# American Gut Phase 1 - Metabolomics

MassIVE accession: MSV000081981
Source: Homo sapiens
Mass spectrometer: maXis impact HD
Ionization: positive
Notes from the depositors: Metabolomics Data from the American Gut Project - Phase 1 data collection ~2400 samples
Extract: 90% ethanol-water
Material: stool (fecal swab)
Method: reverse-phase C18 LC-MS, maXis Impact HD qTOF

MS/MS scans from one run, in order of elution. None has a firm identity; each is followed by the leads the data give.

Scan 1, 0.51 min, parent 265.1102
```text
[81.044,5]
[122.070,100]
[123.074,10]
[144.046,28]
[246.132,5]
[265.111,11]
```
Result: The ion is C12H17N4OS+. This scan alone may not settle the call. Much of the strong signal is not assigned to this ion.

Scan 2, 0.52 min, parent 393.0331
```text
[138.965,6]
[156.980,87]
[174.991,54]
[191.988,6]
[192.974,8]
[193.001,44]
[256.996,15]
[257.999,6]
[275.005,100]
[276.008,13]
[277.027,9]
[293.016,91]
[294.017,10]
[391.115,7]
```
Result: Likely metal adduct ion. (p = 0.52)

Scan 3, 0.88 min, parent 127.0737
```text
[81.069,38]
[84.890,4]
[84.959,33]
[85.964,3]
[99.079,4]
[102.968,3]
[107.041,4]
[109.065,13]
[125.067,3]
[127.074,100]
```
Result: Neutral losses: CO to 99.079. Fragments with one fitting formula: 81.069 C6H9+. Formula: undetermined. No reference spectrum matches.

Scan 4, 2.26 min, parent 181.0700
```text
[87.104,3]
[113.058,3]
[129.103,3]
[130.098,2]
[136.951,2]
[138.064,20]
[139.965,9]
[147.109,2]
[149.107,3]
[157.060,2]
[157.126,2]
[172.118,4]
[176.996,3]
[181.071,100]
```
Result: Neutral losses: HNCO to 138.064. Formula: undetermined. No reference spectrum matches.

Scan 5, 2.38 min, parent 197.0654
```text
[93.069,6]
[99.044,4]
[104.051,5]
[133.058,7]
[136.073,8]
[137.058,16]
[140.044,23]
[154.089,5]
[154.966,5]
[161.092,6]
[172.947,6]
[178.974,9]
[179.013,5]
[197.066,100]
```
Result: Formula: undetermined. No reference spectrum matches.

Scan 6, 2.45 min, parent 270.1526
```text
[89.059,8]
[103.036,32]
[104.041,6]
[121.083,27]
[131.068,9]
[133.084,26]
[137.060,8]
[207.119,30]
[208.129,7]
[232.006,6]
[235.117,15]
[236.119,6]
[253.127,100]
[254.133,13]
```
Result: Neutral losses: NH3 to 253.127. Fragments with one fitting formula: 89.059 C4H9O2+. Formula: undetermined. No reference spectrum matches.

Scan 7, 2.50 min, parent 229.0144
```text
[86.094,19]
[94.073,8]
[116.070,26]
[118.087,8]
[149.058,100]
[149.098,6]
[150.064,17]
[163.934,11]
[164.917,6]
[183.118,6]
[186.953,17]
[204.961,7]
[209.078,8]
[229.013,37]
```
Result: Neutral losses: SO3 to 149.058. Formula: undetermined. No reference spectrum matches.

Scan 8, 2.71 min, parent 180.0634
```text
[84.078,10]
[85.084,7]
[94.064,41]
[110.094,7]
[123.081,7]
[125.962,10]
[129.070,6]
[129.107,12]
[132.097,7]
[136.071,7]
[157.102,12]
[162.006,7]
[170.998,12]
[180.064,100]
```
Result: Neutral losses: C3H2O3 to 94.064. Formula: undetermined. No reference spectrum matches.

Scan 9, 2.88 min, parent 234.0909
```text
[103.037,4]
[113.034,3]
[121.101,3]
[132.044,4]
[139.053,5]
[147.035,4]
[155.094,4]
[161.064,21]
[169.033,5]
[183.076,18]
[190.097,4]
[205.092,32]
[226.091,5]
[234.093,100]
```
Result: Fragments with one fitting formula: 121.101 C9H13+, 113.034 C4H5N2O2+. Formula: undetermined. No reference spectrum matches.

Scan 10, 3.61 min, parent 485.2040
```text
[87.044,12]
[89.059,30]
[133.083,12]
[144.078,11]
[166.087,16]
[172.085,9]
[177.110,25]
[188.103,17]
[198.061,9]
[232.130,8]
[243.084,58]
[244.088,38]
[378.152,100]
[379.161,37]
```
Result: Fragments with one fitting formula: 87.044 C4H7O2+. Formula: undetermined. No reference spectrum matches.

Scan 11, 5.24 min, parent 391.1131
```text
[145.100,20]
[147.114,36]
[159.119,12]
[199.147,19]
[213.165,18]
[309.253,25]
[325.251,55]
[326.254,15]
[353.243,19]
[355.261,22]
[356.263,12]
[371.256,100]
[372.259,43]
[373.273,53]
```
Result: Formula: undetermined. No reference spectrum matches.
